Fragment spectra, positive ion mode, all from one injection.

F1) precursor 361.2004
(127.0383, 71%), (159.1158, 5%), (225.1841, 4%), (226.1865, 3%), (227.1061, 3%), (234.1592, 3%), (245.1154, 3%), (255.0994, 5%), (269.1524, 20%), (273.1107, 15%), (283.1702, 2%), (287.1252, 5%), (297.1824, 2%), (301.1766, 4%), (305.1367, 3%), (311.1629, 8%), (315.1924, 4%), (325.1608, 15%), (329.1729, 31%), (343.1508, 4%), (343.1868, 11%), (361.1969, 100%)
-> Precursor loses CH4O to 329.1729. Ranked ion formulas (unconfirmed): C21H29O5+, score 0.94. If right, neutral C21H28O5, [M+H]+. Under C21H29O5+: fragment formulas: 329.1729 C20H25O4+, 311.1629 C20H23O3+, 305.1367 C17H21O5+, 273.1107 C16H17O4+, 269.1524 C18H21O2+, 245.1154 C15H17O3+, 227.1061 C15H15O2+, 225.1841 C14H25O2+, 159.1158 C12H15+, 127.0383 C6H7O3+. Eluted at 448 s.

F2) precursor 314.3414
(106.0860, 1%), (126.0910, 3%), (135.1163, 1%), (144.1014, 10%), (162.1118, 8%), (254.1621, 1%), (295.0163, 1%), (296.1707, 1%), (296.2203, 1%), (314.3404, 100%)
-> Fragments with one fitting formula: 106.0860 C4H12NO2+. Eluted at 443 s.

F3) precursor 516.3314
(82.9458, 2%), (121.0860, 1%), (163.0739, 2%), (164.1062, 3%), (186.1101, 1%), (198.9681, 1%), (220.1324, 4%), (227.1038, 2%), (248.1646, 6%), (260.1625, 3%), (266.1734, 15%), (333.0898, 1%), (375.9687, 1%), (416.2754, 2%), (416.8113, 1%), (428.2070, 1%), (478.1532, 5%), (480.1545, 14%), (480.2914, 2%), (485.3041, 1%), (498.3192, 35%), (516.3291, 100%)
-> C30H46NO6+; most likely C30H45NO6 as [M+H]+. No structure assigned. A better scan would help confirm this. Eluted at 392 s.
Peak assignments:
m/z 516.3291 precursor
m/z 498.3192 C30H44NO5+ (H2O lost)
m/z 266.1734 C15H24NO3+
m/z 260.1625 C16H22NO2+
m/z 220.1324 C13H18NO2+
m/z 164.1062 C10H14NO+
m/z 163.0739 C10H11O2+

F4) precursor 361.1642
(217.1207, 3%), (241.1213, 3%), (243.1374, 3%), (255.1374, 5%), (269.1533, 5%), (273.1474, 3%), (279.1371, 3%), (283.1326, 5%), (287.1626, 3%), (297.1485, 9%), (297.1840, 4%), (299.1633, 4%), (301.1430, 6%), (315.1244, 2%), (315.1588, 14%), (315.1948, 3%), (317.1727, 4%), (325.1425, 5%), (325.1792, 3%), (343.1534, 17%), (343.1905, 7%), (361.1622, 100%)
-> C20H25O6+; most likely C20H24O6 as [M+H]+. No structure assigned. Eluted at 354 s.
Peak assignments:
m/z 361.1622 precursor
m/z 343.1534 C20H23O5+ (H2O lost)
m/z 325.1425 C20H21O4+ (2 H2O lost)
m/z 317.1727 C19H25O4+ (CO2 lost)
m/z 301.1430 C18H21O4+ (C2H4O2 lost)
m/z 299.1633 C19H23O3+ (CH2O3 lost)
m/z 287.1626 C18H23O3+ (C2H2O3 lost)
m/z 283.1326 C18H19O3+ (C2H6O3 lost)
m/z 279.1371 C19H19O2+ (CH6O4 lost)
m/z 273.1474 C17H21O3+ (C3H4O3 lost)
m/z 269.1533 C18H21O2+ (C2H4O4 lost)
m/z 255.1374 C17H19O2+ (C3H6O4 lost)
m/z 243.1374 C16H19O2+ (C4H6O4 lost)
m/z 241.1213 C16H17O2+ (C4H8O4 lost)
m/z 217.1207 C14H17O2+ (C6H8O4 lost)

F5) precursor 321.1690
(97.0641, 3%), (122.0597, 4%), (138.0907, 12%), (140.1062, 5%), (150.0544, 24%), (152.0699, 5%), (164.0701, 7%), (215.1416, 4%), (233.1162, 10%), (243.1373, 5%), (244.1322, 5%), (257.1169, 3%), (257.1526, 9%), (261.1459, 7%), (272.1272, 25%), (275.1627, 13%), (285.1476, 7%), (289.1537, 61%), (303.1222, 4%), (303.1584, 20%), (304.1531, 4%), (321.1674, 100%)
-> Likely calcium adduct ion: CaC12H29N2O5+. Eluted at 357 s.

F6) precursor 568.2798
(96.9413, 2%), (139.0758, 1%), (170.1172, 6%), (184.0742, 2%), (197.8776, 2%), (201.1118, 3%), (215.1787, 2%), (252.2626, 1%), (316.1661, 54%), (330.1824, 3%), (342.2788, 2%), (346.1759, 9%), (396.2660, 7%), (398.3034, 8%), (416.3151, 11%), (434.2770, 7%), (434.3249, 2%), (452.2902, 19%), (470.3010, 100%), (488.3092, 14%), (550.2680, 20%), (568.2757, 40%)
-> Precursor loses H2O to 550.2680, H3PO4 to 470.3010. Fragments with one fitting formula: 170.1172 C9H16NO2+. Eluted at 463 s.

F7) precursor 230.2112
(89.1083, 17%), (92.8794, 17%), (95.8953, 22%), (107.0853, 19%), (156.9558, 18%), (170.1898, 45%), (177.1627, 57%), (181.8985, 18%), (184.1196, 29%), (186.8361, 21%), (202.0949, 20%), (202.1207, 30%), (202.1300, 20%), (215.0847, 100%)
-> Composition C13H28NO2+; not identified further. A better scan would help confirm this. Eluted at 399 s.

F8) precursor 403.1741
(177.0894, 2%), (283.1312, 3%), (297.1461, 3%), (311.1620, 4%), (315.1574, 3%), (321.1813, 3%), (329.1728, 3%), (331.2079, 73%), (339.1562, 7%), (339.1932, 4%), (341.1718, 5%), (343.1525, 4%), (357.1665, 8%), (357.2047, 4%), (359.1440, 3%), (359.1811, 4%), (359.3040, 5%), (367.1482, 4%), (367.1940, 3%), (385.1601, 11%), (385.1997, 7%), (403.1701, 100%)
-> Best ion formula, uncertain: C22H27O7+. This spectrum alone may not be enough to confirm it. Eluted at 352 s.

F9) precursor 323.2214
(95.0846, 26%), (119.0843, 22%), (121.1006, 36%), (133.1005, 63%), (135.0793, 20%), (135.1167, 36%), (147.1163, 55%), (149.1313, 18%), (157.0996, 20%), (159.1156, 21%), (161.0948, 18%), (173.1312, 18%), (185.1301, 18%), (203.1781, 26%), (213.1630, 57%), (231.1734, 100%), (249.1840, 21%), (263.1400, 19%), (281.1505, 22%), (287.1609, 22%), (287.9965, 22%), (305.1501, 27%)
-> A weak lead: MG 16:4, C19H30O4, [M+H]+. Eluted at 494 s.
Peak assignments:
m/z 249.1840 C16H25O2+ (C3H6O2 lost)
m/z 231.1734 C16H23O+ (C3H8O3 lost)
m/z 213.1630 C16H21+ (C3H10O4 lost)
m/z 203.1781 C15H23+ (C4H8O4 lost)
m/z 173.1312 C13H17+ (C6H14O4 lost)
m/z 161.0948 C11H13O+ (C8H18O3 lost)
m/z 159.1156 C12H15+ (C7H16O4 lost)
m/z 157.0996 C12H13+ (C7H18O4 lost)
m/z 149.1313 C11H17+ (C8H14O4 lost)
m/z 147.1163 C11H15+ (C8H16O4 lost)
m/z 135.1167 C10H15+ (C9H16O4 lost)
m/z 135.0793 C9H11O+ (C10H20O3 lost)
m/z 133.1005 C10H13+ (C9H18O4 lost)
m/z 121.1006 C9H13+
m/z 119.0843 C9H11+
m/z 95.0846 C7H11+

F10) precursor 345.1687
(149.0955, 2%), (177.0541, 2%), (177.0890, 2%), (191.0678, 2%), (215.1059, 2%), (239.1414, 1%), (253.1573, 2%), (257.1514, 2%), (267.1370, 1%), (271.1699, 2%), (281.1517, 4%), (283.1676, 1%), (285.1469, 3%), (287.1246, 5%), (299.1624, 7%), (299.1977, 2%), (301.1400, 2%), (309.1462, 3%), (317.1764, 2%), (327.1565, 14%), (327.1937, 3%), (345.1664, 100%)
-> Composition C20H25O5+; not identified further. Eluted at 406 s.

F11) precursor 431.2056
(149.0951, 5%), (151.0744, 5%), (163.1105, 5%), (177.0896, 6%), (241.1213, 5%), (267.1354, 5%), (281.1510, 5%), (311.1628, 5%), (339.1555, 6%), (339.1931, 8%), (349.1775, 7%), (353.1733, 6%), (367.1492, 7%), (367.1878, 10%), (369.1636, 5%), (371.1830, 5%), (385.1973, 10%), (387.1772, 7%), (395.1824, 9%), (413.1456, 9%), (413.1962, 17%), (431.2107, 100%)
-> Precursor loses 2 H2O to 395.1824, C2H4O2 to 371.1830, CH2O2 + H2O to 367.1878. Fragments with one fitting formula: 149.0951 C10H13O+. Eluted at 370 s.

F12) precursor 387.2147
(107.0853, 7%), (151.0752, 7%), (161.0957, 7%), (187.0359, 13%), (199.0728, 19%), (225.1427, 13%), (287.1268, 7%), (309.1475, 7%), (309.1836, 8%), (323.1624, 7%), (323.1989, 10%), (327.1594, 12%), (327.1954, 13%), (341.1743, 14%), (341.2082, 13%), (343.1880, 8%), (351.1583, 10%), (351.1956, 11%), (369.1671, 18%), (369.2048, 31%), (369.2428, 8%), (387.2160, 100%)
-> Best ion formula, uncertain: C21H32NaO5+. A better scan would help confirm this. Eluted at 445 s.

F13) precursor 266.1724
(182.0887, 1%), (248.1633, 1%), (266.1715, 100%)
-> Composition C13H25NNaO3+; not identified further. Another ion of the same compound would help confirm this. Eluted at 385 s.

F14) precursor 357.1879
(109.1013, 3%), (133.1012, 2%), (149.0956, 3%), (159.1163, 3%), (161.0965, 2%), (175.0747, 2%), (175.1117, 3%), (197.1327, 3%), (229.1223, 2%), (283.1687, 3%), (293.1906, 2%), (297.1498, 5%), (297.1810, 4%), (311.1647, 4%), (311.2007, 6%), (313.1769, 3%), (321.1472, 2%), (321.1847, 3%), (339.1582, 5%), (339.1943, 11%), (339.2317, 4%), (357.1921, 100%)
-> Fragments with one fitting formula: 159.1163 C12H15+, 149.0956 C10H13O+. Eluted at 488 s.

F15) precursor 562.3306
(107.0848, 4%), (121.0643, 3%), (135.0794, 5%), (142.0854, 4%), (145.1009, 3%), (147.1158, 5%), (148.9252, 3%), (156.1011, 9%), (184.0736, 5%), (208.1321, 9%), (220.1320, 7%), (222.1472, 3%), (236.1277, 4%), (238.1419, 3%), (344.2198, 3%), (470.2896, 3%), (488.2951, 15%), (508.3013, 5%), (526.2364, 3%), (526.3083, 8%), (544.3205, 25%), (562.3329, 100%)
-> Precursor loses 2 H2O to 526.3083. Fragments with one fitting formula: 156.1011 C8H14NO2+, 147.1158 C11H15+, 145.1009 C11H13+, 142.0854 C7H12NO2+, 135.0794 C9H11O+, 121.0643 C8H9O+, 107.0848 C8H11+. Eluted at 405 s.

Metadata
Source given for the study: environmental samples
Acquired on: LTQ Orbitrap Elite
Setting: surf zone
Material: seawater or river water
Site: Border Field
Extract: PPL solid-phase extraction
Method: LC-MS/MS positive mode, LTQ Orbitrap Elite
Latitude and longitude as deposited: 32.54 N, 117.13 W
Title: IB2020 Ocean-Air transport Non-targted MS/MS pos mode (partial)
